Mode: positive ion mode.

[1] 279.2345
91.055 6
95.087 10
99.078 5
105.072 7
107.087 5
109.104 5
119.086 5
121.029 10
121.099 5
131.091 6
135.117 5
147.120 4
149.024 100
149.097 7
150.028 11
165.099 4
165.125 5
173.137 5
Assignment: Low-mass fragments fit 95.087 C7H11+, 91.055 C7H7+. No formula scored well. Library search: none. Eluted at 10.2 min.

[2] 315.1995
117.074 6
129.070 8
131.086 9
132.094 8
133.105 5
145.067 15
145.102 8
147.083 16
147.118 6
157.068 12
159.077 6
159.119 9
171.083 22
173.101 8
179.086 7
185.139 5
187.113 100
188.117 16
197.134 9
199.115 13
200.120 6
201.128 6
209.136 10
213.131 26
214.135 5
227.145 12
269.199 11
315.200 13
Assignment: Ranked ion formulas (unconfirmed): C17H31O3S+, score 0.14. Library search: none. Eluted at 8.9 min.

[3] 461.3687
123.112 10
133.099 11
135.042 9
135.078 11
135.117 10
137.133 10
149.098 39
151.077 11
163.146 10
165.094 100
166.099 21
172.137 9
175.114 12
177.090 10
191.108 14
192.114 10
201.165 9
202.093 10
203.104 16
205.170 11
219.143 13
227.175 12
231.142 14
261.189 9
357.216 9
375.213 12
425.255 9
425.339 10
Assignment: Low-mass fragments fit 137.133 C10H17+, 135.117 C10H15+. No formula scored well. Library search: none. Eluted at 9.6 min.

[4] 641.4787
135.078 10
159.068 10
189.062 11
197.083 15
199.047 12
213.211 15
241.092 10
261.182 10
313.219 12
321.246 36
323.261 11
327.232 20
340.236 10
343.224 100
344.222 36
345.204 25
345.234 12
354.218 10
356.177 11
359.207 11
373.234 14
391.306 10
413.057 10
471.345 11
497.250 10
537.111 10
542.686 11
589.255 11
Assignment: Best ion formula, uncertain: C40H65O6+. Eluted at 10.8 min.

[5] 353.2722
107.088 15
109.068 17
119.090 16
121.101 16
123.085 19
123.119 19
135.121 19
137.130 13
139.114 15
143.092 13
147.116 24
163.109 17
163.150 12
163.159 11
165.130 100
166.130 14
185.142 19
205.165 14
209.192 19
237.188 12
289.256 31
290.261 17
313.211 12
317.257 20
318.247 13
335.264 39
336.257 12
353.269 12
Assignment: Losses from the precursor: CH2O2 + H2O to 289.256. Low-mass fragments fit 147.116 C11H15+, 121.101 C9H13+. No formula scored well. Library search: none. Eluted at 10.1 min.

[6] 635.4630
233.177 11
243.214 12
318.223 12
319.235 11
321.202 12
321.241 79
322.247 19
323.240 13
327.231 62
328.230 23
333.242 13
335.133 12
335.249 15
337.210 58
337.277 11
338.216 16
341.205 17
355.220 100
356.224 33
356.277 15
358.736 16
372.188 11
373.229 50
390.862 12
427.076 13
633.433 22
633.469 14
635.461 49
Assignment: Best ion formula, uncertain: C36H63N2O7+. Eluted at 10.8 min.
Peaks: 318.223 C23H28N+; 321.202 C14H29N2O6+; 321.241 C20H33O3+; 323.240 C16H35O6+; 327.231 C22H31O2+; 333.242 C21H33O3+; 335.249 C23H31N2+; 337.210 C18H29N2O4+; 341.205 C17H29N2O5+; 355.220 C18H31N2O5+; 356.277 C20H38NO4+; 373.229 C18H33N2O6+; 635.461 C36H63N2O7+ (precursor)

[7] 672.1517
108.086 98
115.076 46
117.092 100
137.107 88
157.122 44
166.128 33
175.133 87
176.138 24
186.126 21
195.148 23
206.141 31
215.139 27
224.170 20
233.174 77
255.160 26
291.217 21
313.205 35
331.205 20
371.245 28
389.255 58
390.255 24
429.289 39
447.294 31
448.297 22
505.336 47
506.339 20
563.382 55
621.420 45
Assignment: Low-mass fragments fit 137.107 C8H13N2+, 115.076 C6H11O2+. No formula scored well. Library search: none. Eluted at 13.1 min.

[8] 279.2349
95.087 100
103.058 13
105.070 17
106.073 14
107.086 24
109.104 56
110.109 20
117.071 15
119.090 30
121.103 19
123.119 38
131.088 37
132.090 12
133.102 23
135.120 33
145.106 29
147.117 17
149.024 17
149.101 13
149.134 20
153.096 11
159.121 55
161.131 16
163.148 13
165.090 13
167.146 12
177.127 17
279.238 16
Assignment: Low-mass fragments fit 133.102 C10H13+, 107.086 C8H11+. No formula scored well. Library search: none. Eluted at 9.4 min.

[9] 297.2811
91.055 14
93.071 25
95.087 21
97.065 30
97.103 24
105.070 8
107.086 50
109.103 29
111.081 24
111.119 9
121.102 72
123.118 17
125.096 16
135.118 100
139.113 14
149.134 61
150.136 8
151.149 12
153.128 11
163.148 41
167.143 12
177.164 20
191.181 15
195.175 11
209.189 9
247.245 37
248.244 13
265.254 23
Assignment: Tentatively the lipid FA 18:1 methyl ester (C19H36O2, [M+H]+). Eluted at 12.0 min.
Peaks: 91.055 C7H7+; 93.071 C7H9+; 97.065 C6H9O+; 105.070 C8H9+; 107.086 C8H11+; 111.081 C7H11O+; 123.118 C9H15+; 125.096 C8H13O+; 135.118 C10H15+; 151.149 C11H19+; 153.128 C10H17O+; 163.148 C12H19+; 167.143 C11H19O+; 195.175 C13H23O+; 209.189 C14H25O+ (C5H12O lost); 265.254 C18H33O+ (CH4O lost)

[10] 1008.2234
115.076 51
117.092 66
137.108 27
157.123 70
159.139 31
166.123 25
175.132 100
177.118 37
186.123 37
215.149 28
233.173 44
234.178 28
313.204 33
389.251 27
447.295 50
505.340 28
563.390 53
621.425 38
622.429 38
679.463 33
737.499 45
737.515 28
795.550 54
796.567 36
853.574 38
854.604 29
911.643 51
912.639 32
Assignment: Low-mass fragments fit 166.123 C10H16NO+, 159.139 C9H19O2+, 137.108 C8H13N2+, 117.092 C6H13O2+, 115.076 C6H11O2+. No formula scored well. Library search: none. Eluted at 13.1 min.

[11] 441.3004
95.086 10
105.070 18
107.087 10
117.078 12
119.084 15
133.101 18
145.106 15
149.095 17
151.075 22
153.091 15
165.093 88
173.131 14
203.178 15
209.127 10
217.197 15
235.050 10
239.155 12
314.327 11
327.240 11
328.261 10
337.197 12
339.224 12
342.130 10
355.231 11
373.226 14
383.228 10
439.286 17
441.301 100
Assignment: Low-mass fragments fit 133.101 C10H13+, 105.070 C8H9+, 95.086 C7H11+. No formula scored well. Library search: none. Eluted at 10.8 min.

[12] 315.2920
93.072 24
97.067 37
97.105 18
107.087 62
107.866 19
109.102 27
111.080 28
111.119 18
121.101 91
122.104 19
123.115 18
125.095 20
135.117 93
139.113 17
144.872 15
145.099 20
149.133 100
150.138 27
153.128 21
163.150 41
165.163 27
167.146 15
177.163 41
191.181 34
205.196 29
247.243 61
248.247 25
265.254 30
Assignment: Ion C19H39O3+, likely [M+H]+ of C19H38O3; structure open. Eluted at 12.1 min.

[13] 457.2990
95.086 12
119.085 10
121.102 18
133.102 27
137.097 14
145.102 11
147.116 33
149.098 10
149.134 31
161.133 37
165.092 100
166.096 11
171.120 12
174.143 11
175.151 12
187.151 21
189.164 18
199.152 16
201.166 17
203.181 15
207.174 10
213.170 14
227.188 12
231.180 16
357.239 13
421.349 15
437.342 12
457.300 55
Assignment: Low-mass fragments fit 161.133 C12H17+, 145.102 C11H13+, 121.102 C9H13+, 119.085 C9H11+, 95.086 C7H11+. No formula scored well. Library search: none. Eluted at 10.5 min.

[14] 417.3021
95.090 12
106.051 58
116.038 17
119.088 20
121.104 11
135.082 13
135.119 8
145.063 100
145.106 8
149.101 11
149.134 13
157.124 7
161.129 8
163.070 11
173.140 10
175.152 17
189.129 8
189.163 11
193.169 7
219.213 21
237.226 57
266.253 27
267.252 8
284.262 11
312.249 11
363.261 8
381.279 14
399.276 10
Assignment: Losses from the precursor: 2 H2O to 381.279. No formula scored well. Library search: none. Eluted at 8.9 min.

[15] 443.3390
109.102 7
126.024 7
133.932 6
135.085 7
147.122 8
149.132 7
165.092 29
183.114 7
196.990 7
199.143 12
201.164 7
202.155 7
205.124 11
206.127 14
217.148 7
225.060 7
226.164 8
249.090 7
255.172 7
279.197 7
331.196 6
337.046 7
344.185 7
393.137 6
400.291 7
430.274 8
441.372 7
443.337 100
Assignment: Low-mass fragments fit 149.132 C11H17+, 109.102 C8H13+. No formula scored well. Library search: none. Eluted at 11.2 min.

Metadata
Listed for the study as a whole: Homo sapiens, Rattus norvegicus
Mass spectrometer: maXis
Preparation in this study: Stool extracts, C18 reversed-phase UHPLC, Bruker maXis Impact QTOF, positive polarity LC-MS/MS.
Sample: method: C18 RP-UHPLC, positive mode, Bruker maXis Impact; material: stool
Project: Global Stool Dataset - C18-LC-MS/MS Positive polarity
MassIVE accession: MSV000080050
